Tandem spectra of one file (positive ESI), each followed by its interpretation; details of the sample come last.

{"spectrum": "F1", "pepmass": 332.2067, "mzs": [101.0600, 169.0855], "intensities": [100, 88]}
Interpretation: Tentative composition C16H30NO6+. This scan alone may not settle the call. tR 0.5 min. Energy setting: 30.

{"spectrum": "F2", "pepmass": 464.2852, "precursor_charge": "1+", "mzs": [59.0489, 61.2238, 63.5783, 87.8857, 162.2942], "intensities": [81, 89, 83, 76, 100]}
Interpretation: Tentative composition C22H42NO9+. This scan alone may not settle the call. Some main peaks are unassigned, so the spectrum may be mixed. tR 0.5 min. Energy setting: 30.

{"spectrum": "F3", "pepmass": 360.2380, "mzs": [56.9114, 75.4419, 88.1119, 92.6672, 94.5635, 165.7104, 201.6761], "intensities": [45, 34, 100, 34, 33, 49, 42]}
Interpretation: Tentative composition C18H34NO6+. This scan alone may not settle the call. Some main peaks are unassigned, so the spectrum may be mixed. The spectrum may be mixed. tR 0.5 min. Energy setting: 30.

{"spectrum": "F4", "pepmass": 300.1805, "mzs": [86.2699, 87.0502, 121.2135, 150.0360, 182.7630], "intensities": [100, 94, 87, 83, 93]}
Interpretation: Tentative composition C15H26NO5+. This scan alone may not settle the call. Some main peaks are unassigned, so the spectrum may be mixed. tR 0.5 min. Energy setting: 30.

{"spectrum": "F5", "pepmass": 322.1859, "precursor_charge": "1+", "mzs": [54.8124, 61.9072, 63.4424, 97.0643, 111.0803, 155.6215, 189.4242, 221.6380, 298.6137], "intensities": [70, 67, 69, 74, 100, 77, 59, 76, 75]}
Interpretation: Ion formula C14H28NO7+; adduct and structure open. This scan alone may not settle the call. Some main peaks are unassigned, so the spectrum may be mixed. tR 0.5 min. Energy setting: 30.

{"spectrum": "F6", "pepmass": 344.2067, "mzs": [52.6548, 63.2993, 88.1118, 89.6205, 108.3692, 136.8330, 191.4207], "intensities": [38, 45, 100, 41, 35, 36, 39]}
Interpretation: Tentative composition C17H30NO6+. This scan alone may not settle the call. Some main peaks are unassigned, so the spectrum may be mixed. The spectrum may be mixed. tR 0.5 min. Energy setting: 30.

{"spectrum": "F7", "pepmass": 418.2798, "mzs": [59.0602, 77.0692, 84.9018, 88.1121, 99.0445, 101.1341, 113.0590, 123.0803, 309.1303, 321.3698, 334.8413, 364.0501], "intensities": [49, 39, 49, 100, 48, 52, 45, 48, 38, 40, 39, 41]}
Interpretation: Tentative composition C21H40NO7+. This scan alone may not settle the call. Some main peaks are unassigned, so the spectrum may be mixed. The spectrum may be mixed. tR 0.5 min. Energy setting: 30.

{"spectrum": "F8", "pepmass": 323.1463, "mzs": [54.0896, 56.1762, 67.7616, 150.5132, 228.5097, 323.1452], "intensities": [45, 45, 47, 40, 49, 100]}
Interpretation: Ion formula C15H24NaO6+; adduct and structure open. This ion alone may not settle the call. Some main peaks are unassigned, so the spectrum may be mixed. The spectrum may be mixed. tR 0.5 min. Energy setting: 30.

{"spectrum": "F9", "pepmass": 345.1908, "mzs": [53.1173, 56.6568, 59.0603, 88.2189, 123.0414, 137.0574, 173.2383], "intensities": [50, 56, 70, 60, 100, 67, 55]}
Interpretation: Tentative composition C17H29O7+. This ion alone may not settle the call. Some main peaks are unassigned, so the spectrum may be mixed. The spectrum may be mixed. tR 0.5 min. Energy setting: 30.

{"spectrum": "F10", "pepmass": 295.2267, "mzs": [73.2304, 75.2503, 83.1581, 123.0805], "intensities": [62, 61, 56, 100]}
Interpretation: Ion formula C18H31O3+; adduct and structure open. This scan alone may not settle the call. The spectrum may be mixed. tR 0.5 min. Energy setting: 30.

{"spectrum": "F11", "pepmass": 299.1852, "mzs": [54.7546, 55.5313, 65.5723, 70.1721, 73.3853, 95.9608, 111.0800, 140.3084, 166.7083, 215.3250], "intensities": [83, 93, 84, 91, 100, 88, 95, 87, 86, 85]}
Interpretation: Tentative composition C16H27O5+. This ion alone may not settle the call. Some main peaks are unassigned, so the spectrum may be mixed. The spectrum may be mixed. tR 0.5 min. Energy setting: 30.

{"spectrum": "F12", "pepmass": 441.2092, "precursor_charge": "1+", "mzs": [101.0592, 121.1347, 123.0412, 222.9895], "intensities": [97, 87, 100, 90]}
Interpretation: Likely formula C20H34O9 ([M+Na]+, ion C20H34NaO9+). This ion alone may not settle the call. The spectrum may be mixed. tR 0.5 min. Energy setting: 30.

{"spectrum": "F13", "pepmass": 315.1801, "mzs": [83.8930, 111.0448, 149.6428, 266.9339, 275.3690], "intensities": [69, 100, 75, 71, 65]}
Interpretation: Tentative composition C16H27O6+. This ion alone may not settle the call. Some main peaks are unassigned, so the spectrum may be mixed. tR 0.5 min. Energy setting: 30.

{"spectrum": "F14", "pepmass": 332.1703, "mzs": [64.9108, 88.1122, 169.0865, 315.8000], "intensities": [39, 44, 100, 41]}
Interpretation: Tentative composition C15H26NO7+. This scan alone may not settle the call. The spectrum may be mixed. tR 0.5 min. Energy setting: 30.

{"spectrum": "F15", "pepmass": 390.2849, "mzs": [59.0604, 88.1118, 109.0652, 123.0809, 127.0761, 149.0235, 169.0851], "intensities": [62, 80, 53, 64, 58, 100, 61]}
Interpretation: Tentative composition C20H40NO6+. This scan alone may not settle the call. The spectrum may be mixed. tR 0.5 min. Energy setting: 30.

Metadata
Sample origin: Caenorhabditis elegans
Mass spectrometer: Thermo Orbitrap ID-X Tribrid
Study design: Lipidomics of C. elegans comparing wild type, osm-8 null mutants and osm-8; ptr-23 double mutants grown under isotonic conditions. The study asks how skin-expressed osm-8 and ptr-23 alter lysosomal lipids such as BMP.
Sample metadata: time: day 1 adult; medium: NGM plates with OP50, 51 mM NaCl; genotype: osm-8(dr170) ptr-23(dr180) double mutant; method: positive mode lipidomics, C18; material: whole worms (day 1 adults)
Study: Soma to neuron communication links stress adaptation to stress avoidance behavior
